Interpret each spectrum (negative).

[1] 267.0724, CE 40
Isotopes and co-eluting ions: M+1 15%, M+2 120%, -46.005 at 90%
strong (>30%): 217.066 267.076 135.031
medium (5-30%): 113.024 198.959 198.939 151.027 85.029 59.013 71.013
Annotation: Not annotated. Eluted at 2.3 min.

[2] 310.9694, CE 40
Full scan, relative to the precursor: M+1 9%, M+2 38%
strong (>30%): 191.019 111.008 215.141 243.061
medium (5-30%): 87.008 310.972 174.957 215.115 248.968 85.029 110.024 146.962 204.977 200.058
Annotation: Unassigned. Eluted at 2.3 min.

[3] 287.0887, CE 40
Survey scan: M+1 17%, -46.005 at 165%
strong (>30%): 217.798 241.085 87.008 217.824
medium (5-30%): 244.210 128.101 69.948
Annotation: Tentative composition C11H15N2O7-. A better scan would help confirm this. Some main peaks are unassigned, so the spectrum may be mixed. Eluted at 2.3 min.

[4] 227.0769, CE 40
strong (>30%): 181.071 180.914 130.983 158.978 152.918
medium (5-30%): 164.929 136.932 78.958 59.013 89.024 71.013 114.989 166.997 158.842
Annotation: Tentative composition C7H15O8-. A better scan would help confirm this. Some main peaks are unassigned, so the spectrum may be mixed. The spectrum may be mixed. Eluted at 2.3 min.

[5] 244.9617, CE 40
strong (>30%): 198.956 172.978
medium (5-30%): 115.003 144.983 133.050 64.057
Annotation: Likely inorganic or metal-containing ion. (p = 0.80) The spectrum may be mixed. Eluted at 2.3 min.

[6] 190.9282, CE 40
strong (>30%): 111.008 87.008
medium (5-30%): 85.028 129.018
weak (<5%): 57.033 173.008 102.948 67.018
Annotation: Unassigned. The spectrum may be mixed. Eluted at 2.3 min.

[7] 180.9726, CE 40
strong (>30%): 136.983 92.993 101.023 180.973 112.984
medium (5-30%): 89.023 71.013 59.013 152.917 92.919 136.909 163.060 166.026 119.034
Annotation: Neutral losses: CO2 to 136.983. Tentative formulas, best first: C4H6O4PS- (score 0.23, explains 52%). The spectrum may be mixed. Eluted at 2.3 min.

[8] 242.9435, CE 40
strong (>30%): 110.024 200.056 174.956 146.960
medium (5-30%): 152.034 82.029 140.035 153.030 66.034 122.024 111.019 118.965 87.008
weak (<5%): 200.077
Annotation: Unassigned. The spectrum may be mixed. Eluted at 2.3 min.

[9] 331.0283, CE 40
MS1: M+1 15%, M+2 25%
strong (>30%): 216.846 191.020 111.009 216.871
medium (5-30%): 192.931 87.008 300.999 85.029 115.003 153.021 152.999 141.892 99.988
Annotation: No annotation. Eluted at 2.3 min.

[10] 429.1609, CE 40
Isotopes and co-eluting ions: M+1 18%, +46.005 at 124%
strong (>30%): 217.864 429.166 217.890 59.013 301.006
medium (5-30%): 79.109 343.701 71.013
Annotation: Unknown. Eluted at 2.3 min.

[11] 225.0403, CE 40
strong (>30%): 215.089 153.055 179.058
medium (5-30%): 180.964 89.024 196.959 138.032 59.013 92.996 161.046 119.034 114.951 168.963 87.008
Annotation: Tentative composition C10H9O6-. Some main peaks are unassigned, so the spectrum may be mixed. The spectrum may be mixed. Eluted at 2.3 min.

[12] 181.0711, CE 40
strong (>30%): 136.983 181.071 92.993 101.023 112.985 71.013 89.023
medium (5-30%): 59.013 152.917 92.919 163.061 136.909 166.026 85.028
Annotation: Tentative composition C6H13O6-. The spectrum may be mixed. Eluted at 2.3 min.

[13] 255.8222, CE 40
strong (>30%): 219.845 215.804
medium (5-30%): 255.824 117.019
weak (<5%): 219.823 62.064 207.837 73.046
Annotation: Likely inorganic or metal-containing ion. (p = 0.65). Eluted at 2.3 min.

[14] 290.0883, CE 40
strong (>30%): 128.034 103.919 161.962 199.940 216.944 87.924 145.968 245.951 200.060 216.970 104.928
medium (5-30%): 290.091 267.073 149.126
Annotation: Tentative composition C11H16NO8-. Some main peaks are unassigned, so the spectrum may be mixed. The spectrum may be mixed. Eluted at 2.3 min.

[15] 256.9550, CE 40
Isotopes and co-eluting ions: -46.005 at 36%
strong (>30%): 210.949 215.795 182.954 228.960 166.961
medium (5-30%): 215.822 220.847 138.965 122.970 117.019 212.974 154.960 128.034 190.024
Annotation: Likely inorganic or metal-containing ion. (p = 0.80). Eluted at 2.3 min.

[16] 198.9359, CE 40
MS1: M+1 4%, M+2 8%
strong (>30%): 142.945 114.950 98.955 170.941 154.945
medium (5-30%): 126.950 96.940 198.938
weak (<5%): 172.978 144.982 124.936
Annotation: Likely inorganic or metal-containing ion. (p = 0.80). Eluted at 2.3 min.

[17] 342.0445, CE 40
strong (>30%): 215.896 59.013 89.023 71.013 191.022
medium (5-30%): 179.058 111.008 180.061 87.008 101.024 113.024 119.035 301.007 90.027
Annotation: Not annotated. The spectrum may be mixed. Eluted at 2.4 min.

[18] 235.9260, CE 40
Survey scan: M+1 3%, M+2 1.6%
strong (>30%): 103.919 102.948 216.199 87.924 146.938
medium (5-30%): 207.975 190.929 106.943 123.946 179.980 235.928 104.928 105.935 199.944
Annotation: Likely inorganic or metal-containing ion. (p = 0.80). Eluted at 2.4 min.

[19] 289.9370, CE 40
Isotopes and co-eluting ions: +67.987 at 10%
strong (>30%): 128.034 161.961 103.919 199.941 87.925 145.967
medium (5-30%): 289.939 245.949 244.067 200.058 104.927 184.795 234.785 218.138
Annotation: Likely inorganic or metal-containing ion. (p = 0.80). Eluted at 2.4 min.

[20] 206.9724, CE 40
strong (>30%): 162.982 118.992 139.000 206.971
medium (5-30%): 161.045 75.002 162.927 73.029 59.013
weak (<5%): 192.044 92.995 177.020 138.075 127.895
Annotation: Neutral losses: CO2 to 162.982. The spectrum may be mixed. Eluted at 2.4 min.

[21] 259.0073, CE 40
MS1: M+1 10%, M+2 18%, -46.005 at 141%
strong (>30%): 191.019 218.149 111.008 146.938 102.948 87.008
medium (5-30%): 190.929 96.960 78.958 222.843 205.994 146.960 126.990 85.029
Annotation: Ion formula C7H8NaO9-; adduct and structure open. This ion alone may not settle the call. Some main peaks are unassigned, so the spectrum may be mixed. Eluted at 2.4 min.

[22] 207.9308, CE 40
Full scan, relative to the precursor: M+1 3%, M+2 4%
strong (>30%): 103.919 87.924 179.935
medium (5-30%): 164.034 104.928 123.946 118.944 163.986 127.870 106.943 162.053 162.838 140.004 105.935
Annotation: Likely inorganic or metal-containing ion. (p = 0.80). Eluted at 2.4 min.

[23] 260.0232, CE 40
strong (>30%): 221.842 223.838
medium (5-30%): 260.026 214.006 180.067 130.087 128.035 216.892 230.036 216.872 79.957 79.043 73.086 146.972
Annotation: Tentative composition C9H10NO6S-. Some main peaks are unassigned, so the spectrum may be mixed. The spectrum may be mixed. Eluted at 2.4 min.

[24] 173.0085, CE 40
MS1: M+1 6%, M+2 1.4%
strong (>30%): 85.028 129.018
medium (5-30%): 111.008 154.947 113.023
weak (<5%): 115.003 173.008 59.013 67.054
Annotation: Likely Aconitic acid, O=C(O)C=C(CC(=O)O)C(=O)O (C6H6O6, [M-H]-). Likely class: Carboxylic acids and derivatives. (p = 0.86). Eluted at 2.4 min.
Ranked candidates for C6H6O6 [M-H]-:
- Aconitic acid, O=C(O)C=C(CC(=O)O)C(=O)O 86%
- something else 14%
Peaks:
- 85.028 C4H5O2- (C2O4 lost)
- 111.008 C5H3O3- (CH2O3 lost)
- 115.003 C4H3O4- (piece *C(=CC(=O)O)C(=O)O)
- 129.018 C5H5O4- (CO2 lost)
- 173.008 C6H5O6- precursor

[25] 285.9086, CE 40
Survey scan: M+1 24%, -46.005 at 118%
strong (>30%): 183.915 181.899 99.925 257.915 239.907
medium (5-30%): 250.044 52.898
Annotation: Likely inorganic or metal-containing ion. (p = 0.80). Eluted at 2.4 min.

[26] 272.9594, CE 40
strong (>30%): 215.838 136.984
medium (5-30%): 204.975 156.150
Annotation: Likely inorganic or metal-containing ion. (p = 0.65) The spectrum may be mixed. Eluted at 2.4 min.

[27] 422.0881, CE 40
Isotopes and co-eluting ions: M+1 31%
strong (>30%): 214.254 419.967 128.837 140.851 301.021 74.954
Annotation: Likely inorganic or metal-containing ion. (p = 0.65). Eluted at 2.4 min.

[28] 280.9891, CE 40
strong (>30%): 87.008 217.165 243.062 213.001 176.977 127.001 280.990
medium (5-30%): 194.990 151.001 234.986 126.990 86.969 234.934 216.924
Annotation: Unassigned. The spectrum may be mixed. Eluted at 2.4 min.

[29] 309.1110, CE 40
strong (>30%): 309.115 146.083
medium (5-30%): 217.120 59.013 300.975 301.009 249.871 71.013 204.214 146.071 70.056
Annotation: Not annotated. The spectrum may be mixed. Eluted at 2.4 min.

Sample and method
Source: Triticum aestivum
Acquired on: Thermo Q Exactive HF-X Orbitrap
Sample metadata: material: grain; strain: Zhengmai 7698; method: negative polarity, C18; extract: 80% methanol; sample source: wheat grains; chromatography: Reversed phase; Thermo Hypersil GOLD C18 (100 x 2.1mm, 1.9um)
Data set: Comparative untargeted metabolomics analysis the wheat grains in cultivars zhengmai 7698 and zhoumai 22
